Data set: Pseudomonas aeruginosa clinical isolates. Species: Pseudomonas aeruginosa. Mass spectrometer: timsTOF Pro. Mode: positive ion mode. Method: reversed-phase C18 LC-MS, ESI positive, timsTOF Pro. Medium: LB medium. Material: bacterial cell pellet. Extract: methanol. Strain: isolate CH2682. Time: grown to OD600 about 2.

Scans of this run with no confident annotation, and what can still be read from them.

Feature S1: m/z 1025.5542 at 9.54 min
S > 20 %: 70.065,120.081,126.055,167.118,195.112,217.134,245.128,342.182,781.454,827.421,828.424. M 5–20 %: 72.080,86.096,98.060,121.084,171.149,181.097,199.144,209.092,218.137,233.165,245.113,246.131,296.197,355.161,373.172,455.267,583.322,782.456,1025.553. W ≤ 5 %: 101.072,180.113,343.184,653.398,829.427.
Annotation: Small ions: 171.149 C9H19N2O+, 167.118 C9H15N2O+, 126.055 C6H8NO2+, 120.081 C8H10N+, 98.060 C5H8NO+, 86.096 C5H12N+, 72.080 C4H10N+, 70.065 C4H8N+. Commonly read as 120.081 (phenylalanine immonium), 70.065 (proline immonium), though other structures fit.

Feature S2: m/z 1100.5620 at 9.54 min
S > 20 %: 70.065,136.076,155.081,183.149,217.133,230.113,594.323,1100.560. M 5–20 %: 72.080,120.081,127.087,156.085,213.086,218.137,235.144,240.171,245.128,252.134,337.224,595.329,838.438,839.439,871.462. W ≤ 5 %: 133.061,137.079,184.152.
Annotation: Small ions: 155.081 C7H11N2O2+, 136.076 C8H10NO+, 127.087 C6H11N2O+, 120.081 C8H10N+, 72.080 C4H10N+, 70.065 C4H8N+. Commonly read as 136.076 (tyrosine immonium), 70.065 (proline immonium), though other structures fit.

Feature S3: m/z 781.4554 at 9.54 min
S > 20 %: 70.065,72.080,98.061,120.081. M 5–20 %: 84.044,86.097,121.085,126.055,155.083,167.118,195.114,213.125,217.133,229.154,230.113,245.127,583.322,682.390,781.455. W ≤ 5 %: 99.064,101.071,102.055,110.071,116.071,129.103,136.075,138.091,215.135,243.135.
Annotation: Small ions: 167.118 C9H15N2O+, 126.055 C6H8NO2+, 120.081 C8H10N+, 86.097 C5H12N+, 84.044 C4H6NO+, 70.065 C4H8N+. Commonly read as 120.081 (phenylalanine immonium), 86.097 (leucine or isoleucine immonium), 70.065 (proline immonium), though other structures fit.

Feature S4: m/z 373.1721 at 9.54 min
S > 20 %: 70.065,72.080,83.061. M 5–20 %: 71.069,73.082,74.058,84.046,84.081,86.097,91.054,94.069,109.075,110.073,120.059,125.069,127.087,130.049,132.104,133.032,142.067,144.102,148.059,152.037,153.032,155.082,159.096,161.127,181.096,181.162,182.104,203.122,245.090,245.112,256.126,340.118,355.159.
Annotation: Small ions: 155.082 C7H11N2O2+, 144.102 C7H14NO2+, 91.054 C7H7+, 86.097 C5H12N+, 84.081 C5H10N+, 70.065 C4H8N+. Commonly read as 86.097 (leucine or isoleucine immonium), 70.065 (proline immonium), though other structures fit.

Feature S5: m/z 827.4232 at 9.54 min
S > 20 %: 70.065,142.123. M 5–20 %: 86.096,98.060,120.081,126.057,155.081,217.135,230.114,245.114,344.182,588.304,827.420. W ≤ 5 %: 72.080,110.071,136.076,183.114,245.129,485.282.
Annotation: Small ions: 155.081 C7H11N2O2+, 142.123 C8H16NO+, 120.081 C8H10N+, 86.096 C5H12N+, 70.065 C4H8N+. Commonly read as 86.096 (leucine or isoleucine immonium), 70.065 (proline immonium), though other structures fit.

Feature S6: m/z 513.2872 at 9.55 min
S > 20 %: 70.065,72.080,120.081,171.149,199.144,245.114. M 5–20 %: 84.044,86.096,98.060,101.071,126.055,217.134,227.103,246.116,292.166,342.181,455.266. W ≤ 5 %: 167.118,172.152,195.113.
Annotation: Small ions: 171.149 C9H19N2O+, 126.055 C6H8NO2+, 120.081 C8H10N+, 101.071 C4H9N2O+, 98.060 C5H8NO+, 86.096 C5H12N+, 84.044 C4H6NO+, 72.080 C4H10N+, 70.065 C4H8N+. Commonly read as 120.081 (phenylalanine immonium), 70.065 (proline immonium), though other structures fit.

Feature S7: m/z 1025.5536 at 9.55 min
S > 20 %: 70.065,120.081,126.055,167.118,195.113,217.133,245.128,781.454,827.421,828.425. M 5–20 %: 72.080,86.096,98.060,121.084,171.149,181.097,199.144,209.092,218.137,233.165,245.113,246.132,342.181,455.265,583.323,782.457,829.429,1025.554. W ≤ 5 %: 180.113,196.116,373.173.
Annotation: Small ions: 171.149 C9H19N2O+, 167.118 C9H15N2O+, 126.055 C6H8NO2+, 120.081 C8H10N+, 98.060 C5H8NO+, 86.096 C5H12N+, 72.080 C4H10N+, 70.065 C4H8N+. Commonly read as 120.081 (phenylalanine immonium), 70.065 (proline immonium), though other structures fit.

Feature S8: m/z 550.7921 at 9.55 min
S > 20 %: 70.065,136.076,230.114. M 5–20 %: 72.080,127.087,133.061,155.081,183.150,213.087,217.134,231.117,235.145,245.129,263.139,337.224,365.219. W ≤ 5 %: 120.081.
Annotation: Small ions: 155.081 C7H11N2O2+, 136.076 C8H10NO+, 127.087 C6H11N2O+, 72.080 C4H10N+, 70.065 C4H8N+. Commonly read as 136.076 (tyrosine immonium), 70.065 (proline immonium), though other structures fit.
